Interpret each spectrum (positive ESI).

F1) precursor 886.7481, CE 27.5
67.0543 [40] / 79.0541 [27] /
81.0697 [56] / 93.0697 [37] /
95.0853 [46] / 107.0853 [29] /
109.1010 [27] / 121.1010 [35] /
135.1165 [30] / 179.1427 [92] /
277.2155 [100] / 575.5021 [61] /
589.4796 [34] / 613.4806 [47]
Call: Best ion formula, uncertain: C55H100NO7+.
Assigned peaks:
67.0543: C5H7+
79.0541: C6H7+
81.0697: C6H9+
93.0697: C7H9+
95.0853: C7H11+
107.0853: C8H11+
109.1010: C8H13+
121.1010: C9H13+
135.1165: C10H15+
179.1427: C12H19O+
277.2155: C18H29O2+
575.5021: C37H67O4+
613.4806: C39H65O5+

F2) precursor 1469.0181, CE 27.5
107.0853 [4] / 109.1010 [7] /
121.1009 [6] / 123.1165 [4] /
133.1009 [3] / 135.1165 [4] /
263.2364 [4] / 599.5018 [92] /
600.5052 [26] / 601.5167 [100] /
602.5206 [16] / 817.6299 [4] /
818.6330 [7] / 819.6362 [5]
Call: The ion is C81H148NO17P2+. Much of the strong signal is not assigned to this ion.

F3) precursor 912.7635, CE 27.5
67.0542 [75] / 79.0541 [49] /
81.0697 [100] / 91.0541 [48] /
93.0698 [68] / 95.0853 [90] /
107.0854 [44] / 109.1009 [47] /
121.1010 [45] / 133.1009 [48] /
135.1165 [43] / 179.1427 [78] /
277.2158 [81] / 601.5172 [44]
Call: Best ion formula, uncertain: C57H102NO7+.
Assigned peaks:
67.0542: C5H7+
79.0541: C6H7+
81.0697: C6H9+
91.0541: C7H7+
93.0698: C7H9+
95.0853: C7H11+
107.0854: C8H11+
109.1009: C8H13+
121.1010: C9H13+
133.1009: C10H13+
135.1165: C10H15+
179.1427: C12H19O+
277.2158: C18H29O2+
601.5172: C39H69O4+
